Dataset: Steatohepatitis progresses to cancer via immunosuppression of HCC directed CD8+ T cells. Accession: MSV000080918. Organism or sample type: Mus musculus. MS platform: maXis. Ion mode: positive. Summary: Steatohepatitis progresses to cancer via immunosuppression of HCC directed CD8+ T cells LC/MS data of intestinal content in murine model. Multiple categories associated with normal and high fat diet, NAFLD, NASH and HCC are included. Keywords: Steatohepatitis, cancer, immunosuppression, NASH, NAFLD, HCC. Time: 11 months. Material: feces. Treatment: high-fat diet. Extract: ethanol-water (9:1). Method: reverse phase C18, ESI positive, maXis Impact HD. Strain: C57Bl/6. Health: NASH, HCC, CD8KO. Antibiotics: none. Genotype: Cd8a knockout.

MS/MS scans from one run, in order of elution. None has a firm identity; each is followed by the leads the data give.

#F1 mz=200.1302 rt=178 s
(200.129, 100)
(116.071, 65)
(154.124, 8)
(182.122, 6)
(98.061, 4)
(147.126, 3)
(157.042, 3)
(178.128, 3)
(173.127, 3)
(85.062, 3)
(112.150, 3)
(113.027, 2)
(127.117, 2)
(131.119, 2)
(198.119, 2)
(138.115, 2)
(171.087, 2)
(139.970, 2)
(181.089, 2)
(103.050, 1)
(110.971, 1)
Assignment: Ion C10H18NO3+, likely [M+H]+ of C10H17NO3; structure open. This scan alone may not settle the call.
Fragment ions: 200.129: precursor; 154.124: C9H16NO+ (loss of CH2O2); 116.071: C5H10NO2+ (loss of C5H8O); 98.061: C5H8NO+

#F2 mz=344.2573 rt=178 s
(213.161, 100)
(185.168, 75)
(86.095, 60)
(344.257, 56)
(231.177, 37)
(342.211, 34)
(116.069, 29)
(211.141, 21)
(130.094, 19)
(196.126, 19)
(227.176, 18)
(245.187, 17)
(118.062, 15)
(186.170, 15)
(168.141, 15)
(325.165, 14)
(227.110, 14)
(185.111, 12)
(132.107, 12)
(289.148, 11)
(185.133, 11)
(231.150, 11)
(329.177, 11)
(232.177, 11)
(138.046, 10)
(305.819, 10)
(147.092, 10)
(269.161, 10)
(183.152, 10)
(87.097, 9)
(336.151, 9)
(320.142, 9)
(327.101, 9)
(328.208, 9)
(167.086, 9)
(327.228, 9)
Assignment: Composition C17H34N3O4+; not identified further. This scan alone may not settle the call.

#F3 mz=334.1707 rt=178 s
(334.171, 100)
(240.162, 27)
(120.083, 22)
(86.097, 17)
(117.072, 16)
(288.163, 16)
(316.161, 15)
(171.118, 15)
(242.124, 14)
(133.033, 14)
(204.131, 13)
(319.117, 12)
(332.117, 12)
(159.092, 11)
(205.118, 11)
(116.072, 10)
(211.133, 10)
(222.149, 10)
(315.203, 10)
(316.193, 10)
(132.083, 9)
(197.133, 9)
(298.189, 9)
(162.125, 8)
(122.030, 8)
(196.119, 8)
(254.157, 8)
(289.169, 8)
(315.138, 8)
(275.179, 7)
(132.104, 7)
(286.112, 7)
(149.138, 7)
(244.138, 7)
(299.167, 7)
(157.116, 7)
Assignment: Ion C15H28NO5S+, likely [M+H]+ of C15H27NO5S; structure open. Class: Carboxylic acids and derivatives. This scan alone may not settle the call.
Fragment ions: 334.171: precursor; 316.161: C15H26NO4S+ (loss of H2O); 288.163: C14H26NO3S+ (loss of CH2O2); 286.112: C13H20NO4S+ (loss of C2H8O); 254.157: C14H24NOS+ (loss of CH4O4); 244.138: C12H22NO2S+ (loss of C3H6O3); 242.124: C12H20NO2S+ (loss of C3H8O3); 240.162: C13H22NO3+ (loss of C2H6O2S); 222.149: C13H20NO2+; 211.133: C12H19O3+; 196.119: C7H18NO5+; 171.118: C13H15+; 133.033: C5H9O2S+; 132.083: C9H10N+; 120.083: C8H10N+; 117.072: C9H9+; 116.072: C5H10NO2+; 86.097: C5H12N+
Chance of each structure for C15H27NO5S [M+H]+: CSCCC(NC(=O)CCCCCCCCC(=O)O)C(=O)O (in silico) (0.13); not listed (0.87)

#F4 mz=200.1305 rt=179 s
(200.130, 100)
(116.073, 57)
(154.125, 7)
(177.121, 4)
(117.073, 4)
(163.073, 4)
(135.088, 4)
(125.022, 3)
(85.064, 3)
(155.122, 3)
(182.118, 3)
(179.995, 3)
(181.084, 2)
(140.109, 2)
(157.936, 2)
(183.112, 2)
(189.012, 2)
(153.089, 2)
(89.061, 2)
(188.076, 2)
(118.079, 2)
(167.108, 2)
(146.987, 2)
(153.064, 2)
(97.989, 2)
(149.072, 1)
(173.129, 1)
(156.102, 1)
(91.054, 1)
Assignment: Composition C10H18NO3+; not identified further. This scan alone may not settle the call.

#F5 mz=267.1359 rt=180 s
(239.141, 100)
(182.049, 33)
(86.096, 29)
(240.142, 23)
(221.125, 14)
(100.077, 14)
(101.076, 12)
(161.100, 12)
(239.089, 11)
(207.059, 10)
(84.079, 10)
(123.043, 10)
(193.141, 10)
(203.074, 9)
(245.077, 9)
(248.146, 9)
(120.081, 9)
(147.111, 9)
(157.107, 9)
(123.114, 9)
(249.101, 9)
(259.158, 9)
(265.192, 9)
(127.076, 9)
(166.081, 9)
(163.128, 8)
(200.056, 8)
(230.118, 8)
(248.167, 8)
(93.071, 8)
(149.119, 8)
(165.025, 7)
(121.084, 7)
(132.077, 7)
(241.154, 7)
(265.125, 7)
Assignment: Best ion formula, uncertain: C13H19N2O4+. The call may need more than this one scan.
Fragment ions: 239.141: C12H19N2O3+ (loss of CO); 127.076: C7H11O2+; 123.043: C7H7O2+; 120.081: C8H10N+; 100.077: C5H10NO+; 93.071: C7H9+; 86.096: C5H12N+
Chance of each structure for C13H18N2O4 [M+H]+: CC(=O)NC(CCCCn1cccc1C=O)C(=O)O (in silico) (0.10); not listed (0.90)

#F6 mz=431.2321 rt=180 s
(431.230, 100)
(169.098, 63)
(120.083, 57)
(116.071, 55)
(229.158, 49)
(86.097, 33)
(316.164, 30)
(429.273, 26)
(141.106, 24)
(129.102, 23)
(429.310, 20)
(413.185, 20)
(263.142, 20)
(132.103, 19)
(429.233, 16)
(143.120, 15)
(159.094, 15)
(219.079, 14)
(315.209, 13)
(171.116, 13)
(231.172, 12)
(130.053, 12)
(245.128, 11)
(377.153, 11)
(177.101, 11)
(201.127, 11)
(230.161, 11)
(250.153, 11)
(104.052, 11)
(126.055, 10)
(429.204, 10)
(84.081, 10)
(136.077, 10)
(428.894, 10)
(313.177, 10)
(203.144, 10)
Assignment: Ion C22H31N4O5+, likely [M+H]+ of C22H30N4O5; structure open. Class: Polypeptides. This scan alone may not settle the call.
Fragment ions: 431.230: precursor; 315.209: C19H27N2O2+; 313.177: C15H25N2O5+; 245.128: C14H17N2O2+; 231.172: C11H23N2O3+; 203.144: C14H19O+; 201.127: C14H17O+; 171.116: C13H15+; 169.098: C8H13N2O2+; 159.094: C10H11N2+; 136.077: C8H10NO+; 132.103: C6H14NO2+; 129.102: C6H13N2O+; 126.055: C6H8NO2+; 116.071: C5H10NO2+; 86.097: C5H12N+; 84.081: C5H10N+
Chance of each structure for C22H30N4O5 [M+H]+: CC(N)C(=O)N1CCCC1C(=O)NC(Cc1ccccc1)C(=O)N1CCCC1C(=O)O (in silico) (0.07); CC(NC(=O)C1CCCN1)C(=O)NC(Cc1ccccc1)C(=O)N1CCCC1C(=O)O (in silico) (0.03); not listed (0.90)

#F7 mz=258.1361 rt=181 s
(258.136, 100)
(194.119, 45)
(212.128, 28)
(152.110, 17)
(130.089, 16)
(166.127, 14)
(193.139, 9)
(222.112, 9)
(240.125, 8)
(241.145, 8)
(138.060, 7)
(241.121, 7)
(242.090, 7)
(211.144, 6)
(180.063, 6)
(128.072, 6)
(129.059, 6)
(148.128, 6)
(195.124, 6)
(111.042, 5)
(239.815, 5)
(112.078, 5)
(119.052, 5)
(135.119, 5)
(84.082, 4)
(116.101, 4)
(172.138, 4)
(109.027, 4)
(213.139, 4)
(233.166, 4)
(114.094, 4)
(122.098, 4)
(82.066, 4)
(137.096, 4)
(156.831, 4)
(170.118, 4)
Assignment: Best ion formula, uncertain: C12H20NO5+. This scan alone may not settle the call.

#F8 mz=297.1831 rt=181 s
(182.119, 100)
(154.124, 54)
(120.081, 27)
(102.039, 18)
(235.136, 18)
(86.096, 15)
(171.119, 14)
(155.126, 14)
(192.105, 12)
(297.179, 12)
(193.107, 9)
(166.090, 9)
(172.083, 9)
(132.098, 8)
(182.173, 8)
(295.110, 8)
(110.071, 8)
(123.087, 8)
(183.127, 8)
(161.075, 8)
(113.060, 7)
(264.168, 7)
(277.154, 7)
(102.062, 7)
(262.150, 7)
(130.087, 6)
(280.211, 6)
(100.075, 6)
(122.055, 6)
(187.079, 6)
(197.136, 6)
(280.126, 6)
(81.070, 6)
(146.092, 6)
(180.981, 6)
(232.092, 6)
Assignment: Ion C15H25N2O4+, likely [M+H]+ of C15H24N2O4; structure open. This scan alone may not settle the call.
Fragment ions: 297.179: precursor; 182.119: C10H16NO2+; 171.119: C13H15+; 154.124: C9H16NO+; 130.087: C6H12NO2+; 120.081: C8H10N+; 113.060: C6H9O2+; 100.075: C5H10NO+; 86.096: C5H12N+; 81.070: C6H9+

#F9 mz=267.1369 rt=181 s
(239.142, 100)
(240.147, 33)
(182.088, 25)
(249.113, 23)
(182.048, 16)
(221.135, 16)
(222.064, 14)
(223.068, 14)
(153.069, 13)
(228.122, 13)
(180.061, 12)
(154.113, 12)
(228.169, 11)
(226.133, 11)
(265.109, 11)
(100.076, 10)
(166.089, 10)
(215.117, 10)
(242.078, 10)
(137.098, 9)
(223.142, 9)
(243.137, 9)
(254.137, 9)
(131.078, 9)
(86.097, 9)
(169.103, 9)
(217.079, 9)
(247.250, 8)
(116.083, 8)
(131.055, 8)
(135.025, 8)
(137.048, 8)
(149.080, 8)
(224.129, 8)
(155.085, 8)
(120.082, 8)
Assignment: Precursor loses CO to 239.142. By mass alone: 137.098 C9H13O+, 120.082 C8H10N+, 86.097 C5H12N+.

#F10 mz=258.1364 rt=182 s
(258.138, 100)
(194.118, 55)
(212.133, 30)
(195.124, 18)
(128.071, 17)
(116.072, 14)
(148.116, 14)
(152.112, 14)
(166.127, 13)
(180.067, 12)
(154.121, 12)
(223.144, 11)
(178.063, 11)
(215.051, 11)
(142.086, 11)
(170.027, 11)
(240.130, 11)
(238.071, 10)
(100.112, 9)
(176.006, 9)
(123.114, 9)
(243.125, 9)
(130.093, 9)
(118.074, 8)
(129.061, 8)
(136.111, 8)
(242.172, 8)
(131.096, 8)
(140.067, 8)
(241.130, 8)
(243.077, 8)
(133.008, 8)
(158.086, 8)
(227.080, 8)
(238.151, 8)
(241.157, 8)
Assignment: By mass alone: 116.072 C5H10NO2+, 100.112 C6H14N+.

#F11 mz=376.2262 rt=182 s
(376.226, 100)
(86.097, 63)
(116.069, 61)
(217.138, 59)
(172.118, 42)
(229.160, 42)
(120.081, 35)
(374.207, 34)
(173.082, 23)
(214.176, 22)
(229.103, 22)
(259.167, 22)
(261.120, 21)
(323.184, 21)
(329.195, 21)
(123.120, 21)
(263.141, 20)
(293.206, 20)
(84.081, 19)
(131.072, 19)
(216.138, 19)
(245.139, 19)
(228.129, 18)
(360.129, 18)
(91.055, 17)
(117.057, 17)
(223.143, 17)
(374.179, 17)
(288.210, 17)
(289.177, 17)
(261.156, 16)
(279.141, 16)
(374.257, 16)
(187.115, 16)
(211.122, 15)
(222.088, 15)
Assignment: Ion C20H30N3O4+, likely [M+H]+ of C20H29N3O4; structure open. This scan alone may not settle the call.
Fragment ions: 376.226: precursor; 288.210: C17H26N3O+ (loss of C3H4O3); 279.141: C19H19O2+ (loss of CH11N3O2); 263.141: C14H19N2O3+; 259.167: C12H23N2O4+; 229.160: C16H21O+; 229.103: C18H13+; 223.143: C12H19N2O2+; 222.088: C10H12N3O3+; 216.138: C14H18NO+; 211.122: C14H15N2+; 173.082: C8H13O4+; 131.072: C6H11O3+; 120.081: C8H10N+; 91.055: C7H7+; 86.097: C5H12N+; 84.081: C5H10N+
Chance of each structure for C20H29N3O4 [M+H]+: Ile-Phe-Pro, CCC(C)C(N)C(=O)NC(Cc1ccccc1)C(=O)N1CCCC1C(=O)O (0.10); Leu-Phe-Pro, CC(C)CC(N)C(=O)NC(Cc1ccccc1)C(=O)N1CCCC1C(=O)O (0.10); Phe-Leu-Pro, CC(C)CC(NC(=O)C(N)Cc1ccccc1)C(=O)N1CCCC1C(=O)O (0.07); Phe-Ile-Pro, CCC(C)C(NC(=O)C(N)Cc1ccccc1)C(=O)N1CCCC1C(=O)O (0.06); Phe-Pro-Ile, CCC(C)C(NC(=O)C1CCCN1C(=O)C(N)Cc1ccccc1)C(=O)O (0.05); not listed (0.62)

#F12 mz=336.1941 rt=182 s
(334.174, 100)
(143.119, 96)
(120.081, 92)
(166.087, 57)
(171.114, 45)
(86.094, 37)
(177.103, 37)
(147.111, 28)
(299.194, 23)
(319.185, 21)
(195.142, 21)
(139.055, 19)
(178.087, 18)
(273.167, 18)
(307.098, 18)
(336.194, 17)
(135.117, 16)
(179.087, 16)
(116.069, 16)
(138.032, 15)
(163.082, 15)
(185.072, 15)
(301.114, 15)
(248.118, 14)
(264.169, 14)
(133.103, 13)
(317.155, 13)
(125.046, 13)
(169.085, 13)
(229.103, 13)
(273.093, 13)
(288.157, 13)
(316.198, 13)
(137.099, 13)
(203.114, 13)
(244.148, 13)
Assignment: Composition C17H26N3O4+; not identified further. This scan alone may not settle the call.
Fragment ions: 336.194: precursor; 248.118: C16H14N3+ (loss of CH12O4); 179.087: C14H11+; 178.087: C10H12NO2+; 177.103: C10H13N2O+; 171.114: C8H15N2O2+; 166.087: C9H12NO2+; 143.119: C7H15N2O+; 139.055: C11H7+; 135.117: C10H15+; 133.103: C10H13+; 120.081: C8H10N+

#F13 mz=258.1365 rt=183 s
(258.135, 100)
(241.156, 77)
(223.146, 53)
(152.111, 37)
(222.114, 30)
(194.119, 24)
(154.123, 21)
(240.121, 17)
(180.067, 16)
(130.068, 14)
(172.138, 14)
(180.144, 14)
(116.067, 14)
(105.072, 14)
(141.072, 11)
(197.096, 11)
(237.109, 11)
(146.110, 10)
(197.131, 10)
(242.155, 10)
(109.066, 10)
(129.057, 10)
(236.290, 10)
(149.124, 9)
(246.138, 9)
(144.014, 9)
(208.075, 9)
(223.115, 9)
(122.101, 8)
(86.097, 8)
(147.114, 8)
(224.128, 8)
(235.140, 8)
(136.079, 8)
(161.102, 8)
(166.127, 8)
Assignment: Best ion formula, uncertain: C12H20NO5+. This scan alone may not settle the call. Much of the strong signal is not assigned to this ion.

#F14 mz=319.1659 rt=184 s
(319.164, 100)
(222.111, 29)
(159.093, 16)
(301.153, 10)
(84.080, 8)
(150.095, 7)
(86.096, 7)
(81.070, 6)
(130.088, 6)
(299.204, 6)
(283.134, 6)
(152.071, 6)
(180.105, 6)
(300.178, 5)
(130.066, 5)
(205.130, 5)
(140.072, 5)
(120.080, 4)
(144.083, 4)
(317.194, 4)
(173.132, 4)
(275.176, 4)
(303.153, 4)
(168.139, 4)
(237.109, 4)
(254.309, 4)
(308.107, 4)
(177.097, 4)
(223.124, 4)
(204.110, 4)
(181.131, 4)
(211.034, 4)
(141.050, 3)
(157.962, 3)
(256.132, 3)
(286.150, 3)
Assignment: Best ion formula, uncertain: C17H23N2O4+. This scan alone may not settle the call.
Fragment ions: 319.164: precursor; 275.176: C16H23N2O2+ (loss of CO2); 256.132: C16H18NO2+ (loss of CH5NO2); 223.124: C15H15N2+ (loss of C2H8O4); 222.111: C12H16NO3+ (loss of C5H7NO); 168.139: C10H18NO+; 159.093: C10H11N2+; 152.071: C8H10NO2+; 144.083: C10H10N+; 140.072: C7H10NO2+; 130.066: C9H8N+; 120.080: C8H10N+; 86.096: C5H12N+; 84.080: C5H10N+; 81.070: C6H9+

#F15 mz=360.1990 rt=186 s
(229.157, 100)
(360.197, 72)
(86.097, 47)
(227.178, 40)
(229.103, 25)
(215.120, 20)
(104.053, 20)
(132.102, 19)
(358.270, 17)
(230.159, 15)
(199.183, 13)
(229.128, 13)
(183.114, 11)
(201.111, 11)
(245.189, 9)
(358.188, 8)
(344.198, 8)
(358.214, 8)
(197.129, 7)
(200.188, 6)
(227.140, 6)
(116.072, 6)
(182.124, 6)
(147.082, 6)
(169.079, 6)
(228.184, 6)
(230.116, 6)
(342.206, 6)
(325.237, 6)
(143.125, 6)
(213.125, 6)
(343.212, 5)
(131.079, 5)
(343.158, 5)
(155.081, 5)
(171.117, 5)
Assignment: Ion C16H30N3O4S+, likely [M+H]+ of C16H29N3O4S; structure open.
Fragment ions: 360.197: precursor; 230.116: C9H16N3O4+; 229.157: C11H21N2O3+; 229.128: C12H21O2S+; 229.103: C10H17N2O2S+; 227.178: C12H23N2O2+; 227.140: C11H19N2O3+; 215.120: C13H15N2O+; 213.125: C10H17N2O3+; 199.183: C11H23N2O+; 197.129: C10H17N2O2+; 183.114: C9H15N2O2+; 171.117: C13H15+; 169.079: C8H13N2S+; 147.082: C10H11O+; 132.102: C6H14NO2+; 116.072: C5H10NO2+; 104.053: C4H10NS+; 86.097: C5H12N+
Chance of each structure for C16H29N3O4S [M+H]+: Met-Pro-Ile, CCC(C)C(NC(=O)C1CCCN1C(=O)C(N)CCSC)C(=O)O (0.15); Met-Pro-Leu, CSCCC(N)C(=O)N1CCCC1C(=O)NC(CC(C)C)C(=O)O (0.05); not listed (0.80)

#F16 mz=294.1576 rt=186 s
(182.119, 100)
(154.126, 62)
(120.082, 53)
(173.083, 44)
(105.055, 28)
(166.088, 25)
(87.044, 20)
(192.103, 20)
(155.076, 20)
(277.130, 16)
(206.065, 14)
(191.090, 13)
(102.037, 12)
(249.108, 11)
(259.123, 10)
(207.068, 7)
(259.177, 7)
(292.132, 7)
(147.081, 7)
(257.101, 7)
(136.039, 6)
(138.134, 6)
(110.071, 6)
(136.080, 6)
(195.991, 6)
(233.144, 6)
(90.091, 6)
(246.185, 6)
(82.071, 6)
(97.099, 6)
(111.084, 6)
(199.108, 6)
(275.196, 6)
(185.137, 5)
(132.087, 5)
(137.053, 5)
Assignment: Precursor loses NH3 to 277.130. By mass alone: 120.082 C8H10N+, 105.055 C4H9O3+, 90.091 C4H12NO+, 87.044 C4H7O2+.
